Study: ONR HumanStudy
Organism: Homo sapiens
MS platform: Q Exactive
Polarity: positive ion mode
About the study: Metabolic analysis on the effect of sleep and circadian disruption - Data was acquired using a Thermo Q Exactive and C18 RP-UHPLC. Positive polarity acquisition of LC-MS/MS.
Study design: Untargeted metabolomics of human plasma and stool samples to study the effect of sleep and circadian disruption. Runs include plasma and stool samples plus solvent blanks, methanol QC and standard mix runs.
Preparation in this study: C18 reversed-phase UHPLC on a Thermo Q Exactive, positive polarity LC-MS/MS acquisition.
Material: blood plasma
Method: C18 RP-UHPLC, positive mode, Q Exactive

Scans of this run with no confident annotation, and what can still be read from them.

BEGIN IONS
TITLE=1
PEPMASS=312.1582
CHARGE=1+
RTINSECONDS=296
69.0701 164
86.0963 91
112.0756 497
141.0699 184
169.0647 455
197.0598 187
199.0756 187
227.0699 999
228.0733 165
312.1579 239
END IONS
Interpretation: Likely Piperettine, O=C(C=CC=CC=Cc1ccc2c(c1)OCO2)N1CCCCC1 (C19H21NO3, [M+H]+). Class: Benzodioxoles.
Candidates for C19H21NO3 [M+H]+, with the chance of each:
Piperettine, O=C(C=CC=CC=Cc1ccc2c(c1)OCO2)N1CCCCC1 72%
none of these 28%
Fragment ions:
m/z 69.0701 C5H9+
m/z 86.0963 C5H12N+ (*N1CCCCC1)
m/z 112.0756 C6H10NO+ (*C(=O)N1CCCCC1)
m/z 141.0699 C11H9+
m/z 169.0647 C12H9O+
m/z 197.0598 C13H9O2+
m/z 199.0756 C13H11O2+ (*C=CC=CC=Cc1ccc2c(c1)OCO2)
m/z 227.0699 C14H11O3+ (*C(=O)C=CC=CC=Cc1ccc2c(c1)OCO2)
m/z 312.1579 C19H22NO3+ precursor

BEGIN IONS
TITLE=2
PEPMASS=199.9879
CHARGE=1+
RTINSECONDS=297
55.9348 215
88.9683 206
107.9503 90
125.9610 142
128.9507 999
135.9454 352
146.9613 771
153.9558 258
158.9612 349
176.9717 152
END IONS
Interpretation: Reads as inorganic or metal-containing ion.

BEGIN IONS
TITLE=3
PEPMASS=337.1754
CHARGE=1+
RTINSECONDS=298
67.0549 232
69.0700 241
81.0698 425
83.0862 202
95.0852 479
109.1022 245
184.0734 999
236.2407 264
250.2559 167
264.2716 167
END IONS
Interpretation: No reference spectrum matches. Tentative formulas, best first: C17H25N2O5+, score 0.29. By mass alone: 109.1022 C8H13+, 95.0852 C7H11+, 83.0862 C6H11+, 81.0698 C6H9+, 69.0700 C5H9+, 67.0549 C5H7+.

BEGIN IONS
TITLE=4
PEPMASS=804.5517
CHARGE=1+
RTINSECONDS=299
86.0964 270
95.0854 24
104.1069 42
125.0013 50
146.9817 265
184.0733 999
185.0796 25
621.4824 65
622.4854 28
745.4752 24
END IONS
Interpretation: Tentative composition C44H80NNaO8P+. Class: Glycerophospholipids.
Fragment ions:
m/z 86.0964 C5H12N+
m/z 104.1069 C5H14NO+
m/z 146.9817 C2H5NaO4P+

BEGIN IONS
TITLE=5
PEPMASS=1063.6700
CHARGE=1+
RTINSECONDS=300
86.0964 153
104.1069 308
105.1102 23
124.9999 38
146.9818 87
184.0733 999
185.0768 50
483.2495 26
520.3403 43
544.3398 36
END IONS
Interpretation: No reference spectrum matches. No formula scored well. By mass alone: 104.1069 C5H14NO+, 86.0964 C5H12N+. Often a marker: 104.1069 (choline); isomers are possible.

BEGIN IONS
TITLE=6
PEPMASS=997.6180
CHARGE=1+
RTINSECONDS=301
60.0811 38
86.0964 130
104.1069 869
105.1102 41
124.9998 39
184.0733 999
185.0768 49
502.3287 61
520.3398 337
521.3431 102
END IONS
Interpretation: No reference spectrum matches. No formula scored well. By mass alone: 104.1069 C5H14NO+, 86.0964 C5H12N+. Often a marker: 104.1069 (choline); isomers are possible.

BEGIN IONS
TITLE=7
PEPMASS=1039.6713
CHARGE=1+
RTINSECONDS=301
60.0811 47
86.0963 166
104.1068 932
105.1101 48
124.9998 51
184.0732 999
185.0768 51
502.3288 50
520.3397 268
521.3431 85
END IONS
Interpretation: Tentative composition C52H101N2O14P2+.
Fragment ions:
m/z 60.0811 C3H10N+
m/z 86.0963 C5H12N+
m/z 104.1068 C5H14NO+
m/z 124.9998 C2H6O4P+
m/z 184.0732 C5H15NO4P+

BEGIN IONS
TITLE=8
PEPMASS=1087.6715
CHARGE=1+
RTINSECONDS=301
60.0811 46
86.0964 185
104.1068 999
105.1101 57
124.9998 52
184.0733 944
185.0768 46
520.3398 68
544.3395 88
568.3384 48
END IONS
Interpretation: Tentative composition C56H101N2O14P2+.
Fragment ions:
m/z 60.0811 C3H10N+
m/z 86.0964 C5H12N+
m/z 104.1068 C5H14NO+
m/z 124.9998 C2H6O4P+
m/z 184.0733 C5H15NO4P+

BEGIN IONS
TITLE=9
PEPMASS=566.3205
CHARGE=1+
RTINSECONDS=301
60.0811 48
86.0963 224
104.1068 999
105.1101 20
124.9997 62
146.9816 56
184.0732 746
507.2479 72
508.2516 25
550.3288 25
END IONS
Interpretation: C28H50NNaO7P+; most likely C28H50NO7P as [M+Na]+. No structure assigned. Class: Glycerophospholipids.
Fragment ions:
m/z 60.0811 C3H10N+
m/z 86.0963 C5H12N+
m/z 104.1068 C5H14NO+
m/z 146.9816 C2H5NaO4P+
m/z 507.2479 C25H41NaO7P+ loss of C3H9N

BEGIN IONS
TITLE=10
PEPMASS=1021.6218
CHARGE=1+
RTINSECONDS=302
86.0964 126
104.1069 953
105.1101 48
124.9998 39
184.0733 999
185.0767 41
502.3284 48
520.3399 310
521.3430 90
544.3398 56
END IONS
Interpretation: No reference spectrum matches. No formula scored well. By mass alone: 104.1069 C5H14NO+, 86.0964 C5H12N+. Often a marker: 104.1069 (choline); isomers are possible.

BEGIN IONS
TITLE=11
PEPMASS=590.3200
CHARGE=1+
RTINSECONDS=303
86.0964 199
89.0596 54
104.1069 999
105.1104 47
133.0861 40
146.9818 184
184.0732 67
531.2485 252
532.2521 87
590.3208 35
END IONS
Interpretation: Tentatively the lipid LPC 22:6 (C30H50NO7P, [M+Na]+).
Fragment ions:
m/z 86.0964 C5H12N+
m/z 104.1069 C5H14NO+
m/z 146.9818 C2H5NaO4P+
m/z 531.2485 C27H41NaO7P+ loss of C3H9N
m/z 590.3208 C30H50NNaO7P+ precursor

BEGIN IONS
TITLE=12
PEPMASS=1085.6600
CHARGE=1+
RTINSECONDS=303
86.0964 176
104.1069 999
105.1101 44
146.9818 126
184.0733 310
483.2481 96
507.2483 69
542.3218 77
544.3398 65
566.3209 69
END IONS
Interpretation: Tentative composition C54H100N2NaO14P2+.
Fragment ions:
m/z 86.0964 C5H12N+
m/z 104.1069 C5H14NO+
m/z 146.9818 C2H5NaO4P+

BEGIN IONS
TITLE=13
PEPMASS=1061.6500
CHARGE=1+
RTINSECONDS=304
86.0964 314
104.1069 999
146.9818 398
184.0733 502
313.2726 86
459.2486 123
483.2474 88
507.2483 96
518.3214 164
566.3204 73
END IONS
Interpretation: Tentative composition C52H100N2NaO14P2+.
Fragment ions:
m/z 86.0964 C5H12N+
m/z 104.1069 C5H14NO+
m/z 146.9818 C2H5NaO4P+

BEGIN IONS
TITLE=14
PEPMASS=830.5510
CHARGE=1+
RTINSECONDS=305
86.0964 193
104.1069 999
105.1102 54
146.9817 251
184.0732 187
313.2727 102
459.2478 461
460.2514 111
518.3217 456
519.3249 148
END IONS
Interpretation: Tentatively CCCCCCCCCCCCCCCC(=O)OCC(COP(=O)([O-])OCC[N+](C)(C)C)OC(=O)CCCCCCCC1OOC(CCCCCCCC)O1 or a related isomer (C42H82NO11P, [M+Na]+).
Candidates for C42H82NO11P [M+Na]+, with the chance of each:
CCCCCCCCCCCCCCCC(=O)OCC(COP(=O)([O-])OCC[N+](C)(C)C)OC(=O)CCCCCCCC1OOC(CCCCCCCC)O1 38%
none of these 62%
Fragment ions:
m/z 86.0964 C5H12N+
m/z 104.1069 C5H14NO+
m/z 146.9817 C2H5NaO4P+
m/z 313.2727 C19H37O3+

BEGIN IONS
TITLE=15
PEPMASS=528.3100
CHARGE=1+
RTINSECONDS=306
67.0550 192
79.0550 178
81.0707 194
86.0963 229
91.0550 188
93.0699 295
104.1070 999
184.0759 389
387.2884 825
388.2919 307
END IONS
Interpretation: Tentative composition C27H47NO7P+.
Fragment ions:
m/z 67.0550 C5H7+
m/z 79.0550 C6H7+
m/z 81.0707 C6H9+
m/z 86.0963 C5H12N+
m/z 91.0550 C7H7+
m/z 93.0699 C7H9+
m/z 104.1070 C5H14NO+
m/z 184.0759 C12H10NO+
m/z 387.2884 C25H39O3+

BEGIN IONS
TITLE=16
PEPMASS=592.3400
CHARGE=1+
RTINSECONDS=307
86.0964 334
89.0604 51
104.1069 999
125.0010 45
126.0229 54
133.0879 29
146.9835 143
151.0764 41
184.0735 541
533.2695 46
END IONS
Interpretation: Probably LPC 22:5, C30H52NO7P, as [M+Na]+. This ion alone may not settle the call.
Fragment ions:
m/z 86.0964 C5H12N+
m/z 104.1069 C5H14NO+
m/z 146.9835 C4H4O4P+
m/z 151.0764 C9H11O2+

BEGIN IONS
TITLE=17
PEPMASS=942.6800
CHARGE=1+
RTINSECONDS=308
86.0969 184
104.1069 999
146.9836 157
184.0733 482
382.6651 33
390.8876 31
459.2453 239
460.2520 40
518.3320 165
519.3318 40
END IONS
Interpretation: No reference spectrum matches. No formula scored well. By mass alone: 104.1069 C5H14NO+, 86.0969 C5H12N+. Often a marker: 104.1069 (choline); isomers are possible.

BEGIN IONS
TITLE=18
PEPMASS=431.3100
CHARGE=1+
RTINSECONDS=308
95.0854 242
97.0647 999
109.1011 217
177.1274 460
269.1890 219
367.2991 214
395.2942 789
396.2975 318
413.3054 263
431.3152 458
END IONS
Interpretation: C22H43N2O6+; most likely C22H42N2O6 as [M+H]+. No structure assigned. A better scan would help confirm this.
Candidates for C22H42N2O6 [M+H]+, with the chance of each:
N-3-hydroxy-13-methyl-hexadecanoyl glycyl-serine, CC(C)CCCCCCCCCCCC(O)CC(=O)NCC(=O)NC(CO)C(=O)O 27%
none of these 73%
Fragment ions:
m/z 95.0854 C7H11+
m/z 97.0647 C6H9O+
m/z 109.1011 C8H13+
m/z 177.1274 C12H17O+
m/z 269.1890 C19H25O+
m/z 431.3152 C22H43N2O6+ precursor

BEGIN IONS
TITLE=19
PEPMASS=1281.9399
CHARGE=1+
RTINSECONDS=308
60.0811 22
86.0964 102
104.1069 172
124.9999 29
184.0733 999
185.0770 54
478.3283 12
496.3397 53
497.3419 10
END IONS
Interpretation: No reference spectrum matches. No formula scored well. By mass alone: 104.1069 C5H14NO+, 86.0964 C5H12N+. Often a marker: 104.1069 (choline); isomers are possible.

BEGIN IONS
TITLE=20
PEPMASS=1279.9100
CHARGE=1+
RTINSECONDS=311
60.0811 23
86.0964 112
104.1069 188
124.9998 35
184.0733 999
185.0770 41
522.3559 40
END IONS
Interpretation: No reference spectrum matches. No formula scored well. By mass alone: 104.1069 C5H14NO+, 86.0964 C5H12N+. Often a marker: 104.1069 (choline); isomers are possible.

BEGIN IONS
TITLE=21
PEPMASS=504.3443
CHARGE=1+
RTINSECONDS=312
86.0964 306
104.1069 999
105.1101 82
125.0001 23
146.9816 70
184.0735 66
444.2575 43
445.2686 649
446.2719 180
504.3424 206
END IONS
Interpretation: Tentatively the lipid LPC O-16:0 (C24H52NO6P, [M+Na]+).
Fragment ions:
m/z 86.0964 C5H12N+
m/z 104.1069 C5H14NO+
m/z 146.9816 C2H5NaO4P+
m/z 445.2686 C21H43NaO6P+ loss of C3H9N
m/z 504.3424 C24H52NNaO6P+ precursor

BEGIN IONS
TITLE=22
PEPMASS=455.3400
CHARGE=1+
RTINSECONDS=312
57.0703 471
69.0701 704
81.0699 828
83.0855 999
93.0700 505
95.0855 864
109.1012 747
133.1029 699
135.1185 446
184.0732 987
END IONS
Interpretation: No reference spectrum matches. No formula scored well. By mass alone: 109.1012 C8H13+, 95.0855 C7H11+, 93.0700 C7H9+, 83.0855 C6H11+, 81.0699 C6H9+, 69.0701 C5H9+, 57.0703 C4H9+.

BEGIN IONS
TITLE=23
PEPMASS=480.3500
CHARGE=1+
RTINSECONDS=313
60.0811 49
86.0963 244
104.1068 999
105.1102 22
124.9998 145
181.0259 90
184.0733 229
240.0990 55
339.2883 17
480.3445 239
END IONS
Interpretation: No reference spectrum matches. No formula scored well. By mass alone: 104.1068 C5H14NO+, 86.0963 C5H12N+. Often a marker: 104.1068 (choline); isomers are possible.

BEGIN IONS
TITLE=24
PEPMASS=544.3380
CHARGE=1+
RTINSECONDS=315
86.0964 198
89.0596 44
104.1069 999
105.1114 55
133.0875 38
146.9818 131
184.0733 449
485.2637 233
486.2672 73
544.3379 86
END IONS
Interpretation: C26H52NNaO7P+; most likely C26H52NO7P as [M+Na]+. No structure assigned. Class: Glycerophospholipids.
Fragment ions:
m/z 86.0964 C5H12N+
m/z 104.1069 C5H14NO+
m/z 146.9818 C2H5NaO4P+
m/z 485.2637 C23H43NaO7P+ loss of C3H9N
m/z 544.3379 C26H52NNaO7P+ precursor

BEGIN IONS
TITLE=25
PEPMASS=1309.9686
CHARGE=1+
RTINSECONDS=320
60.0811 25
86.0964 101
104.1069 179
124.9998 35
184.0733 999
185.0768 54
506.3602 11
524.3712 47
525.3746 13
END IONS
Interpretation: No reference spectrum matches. No formula scored well. By mass alone: 104.1069 C5H14NO+, 86.0964 C5H12N+. Often a marker: 104.1069 (choline); isomers are possible.

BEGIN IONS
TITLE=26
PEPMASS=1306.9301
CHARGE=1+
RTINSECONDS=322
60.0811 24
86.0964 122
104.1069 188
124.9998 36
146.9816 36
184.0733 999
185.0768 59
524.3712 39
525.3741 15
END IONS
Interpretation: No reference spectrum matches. No formula scored well. By mass alone: 104.1069 C5H14NO+, 86.0964 C5H12N+. Often a marker: 104.1069 (choline); isomers are possible.

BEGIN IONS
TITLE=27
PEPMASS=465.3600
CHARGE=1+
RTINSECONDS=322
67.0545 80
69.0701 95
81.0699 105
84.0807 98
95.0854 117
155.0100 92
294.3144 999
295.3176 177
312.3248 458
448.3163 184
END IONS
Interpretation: Tentative composition C28H49O5+. A better scan would help confirm this.

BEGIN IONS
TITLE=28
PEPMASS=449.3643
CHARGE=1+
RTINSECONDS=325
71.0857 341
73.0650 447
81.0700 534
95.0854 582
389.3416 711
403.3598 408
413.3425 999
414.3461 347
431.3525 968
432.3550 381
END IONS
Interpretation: Tentative composition C28H49O4+.
Candidates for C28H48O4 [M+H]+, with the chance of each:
Typhasterol, CC(C)C(C)C(O)C(O)C(C)C1CCC2C3CC(=O)C4CC(O)CCC4(C)C3CCC12C 11%
C=C(CCC(C)C1CCC2C3CC(O)C4(O)CC(O)CCC4(C)C3C(O)CC12C)C(C)C 3%
none of these 86%
Fragment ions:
m/z 71.0857 C5H11+
m/z 73.0650 C4H9O+
m/z 81.0700 C6H9+
m/z 95.0854 C7H11+
m/z 389.3416 C26H45O2+ loss of C2H4O2
m/z 403.3598 C27H47O2+ loss of CH2O2
m/z 413.3425 C28H45O2+ loss of 2 H2O
m/z 431.3525 C28H47O3+ loss of H2O

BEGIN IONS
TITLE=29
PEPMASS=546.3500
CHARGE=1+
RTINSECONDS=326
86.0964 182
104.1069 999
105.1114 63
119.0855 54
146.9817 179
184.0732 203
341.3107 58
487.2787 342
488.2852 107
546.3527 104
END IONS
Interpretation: C26H54NNaO7P+; most likely C26H54NO7P as [M+Na]+. No structure assigned. Class: Glycerophospholipids. A better scan would help confirm this.
Fragment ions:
m/z 86.0964 C5H12N+
m/z 104.1069 C5H14NO+
m/z 119.0855 C9H11+
m/z 146.9817 C2H5NaO4P+
m/z 487.2787 C23H45NaO7P+ loss of C3H9N
m/z 546.3527 C26H54NNaO7P+ precursor

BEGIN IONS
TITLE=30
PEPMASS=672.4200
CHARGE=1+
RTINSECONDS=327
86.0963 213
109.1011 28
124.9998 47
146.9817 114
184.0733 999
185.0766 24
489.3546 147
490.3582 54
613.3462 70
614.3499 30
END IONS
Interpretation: Tentative composition C33H64NNaO9P+. Class: Glycerophospholipids.
Fragment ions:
m/z 86.0963 C5H12N+
m/z 146.9817 C2H5NaO4P+
m/z 613.3462 C30H55NaO9P+ loss of C3H9N

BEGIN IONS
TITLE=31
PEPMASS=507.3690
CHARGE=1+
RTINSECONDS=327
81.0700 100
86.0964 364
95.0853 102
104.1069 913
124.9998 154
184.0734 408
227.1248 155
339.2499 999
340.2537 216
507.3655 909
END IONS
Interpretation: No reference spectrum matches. No formula scored well. By mass alone: 104.1069 C5H14NO+, 95.0853 C7H11+, 86.0964 C5H12N+, 81.0700 C6H9+. Often a marker: 104.1069 (choline); isomers are possible.

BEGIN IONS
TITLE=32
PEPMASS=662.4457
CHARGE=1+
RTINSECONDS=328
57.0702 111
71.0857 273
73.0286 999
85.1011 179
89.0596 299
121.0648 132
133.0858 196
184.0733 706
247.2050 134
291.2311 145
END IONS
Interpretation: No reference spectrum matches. No formula scored well. By mass alone: 89.0596 C4H9O2+, 85.1011 C6H13+, 73.0286 C3H5O2+, 71.0857 C5H11+, 57.0702 C4H9+. Often a marker: 89.0596 (polyethylene glycol unit); isomers are possible.

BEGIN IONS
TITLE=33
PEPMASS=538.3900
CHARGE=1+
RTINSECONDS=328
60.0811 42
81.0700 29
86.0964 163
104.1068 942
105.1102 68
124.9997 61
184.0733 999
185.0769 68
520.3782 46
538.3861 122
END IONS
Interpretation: Tentatively the lipid LPC 19:0 (C27H56NO7P, [M+H]+).
Fragment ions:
m/z 60.0811 C3H10N+
m/z 86.0964 C5H12N+
m/z 104.1068 C5H14NO+
m/z 124.9997 C2H6O4P+
m/z 184.0733 C5H15NO4P+
m/z 520.3782 C27H55NO6P+ loss of H2O
m/z 538.3861 C27H57NO7P+ precursor

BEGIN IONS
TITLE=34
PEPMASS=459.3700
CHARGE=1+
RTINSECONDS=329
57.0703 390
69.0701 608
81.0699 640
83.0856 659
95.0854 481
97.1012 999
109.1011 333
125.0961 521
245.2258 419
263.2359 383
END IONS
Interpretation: Tentative composition C26H51O6+.
Fragment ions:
m/z 57.0703 C4H9+
m/z 69.0701 C5H9+
m/z 81.0699 C6H9+
m/z 83.0856 C6H11+
m/z 95.0854 C7H11+
m/z 97.1012 C7H13+
m/z 109.1011 C8H13+
m/z 125.0961 C8H13O+
m/z 245.2258 C18H29+
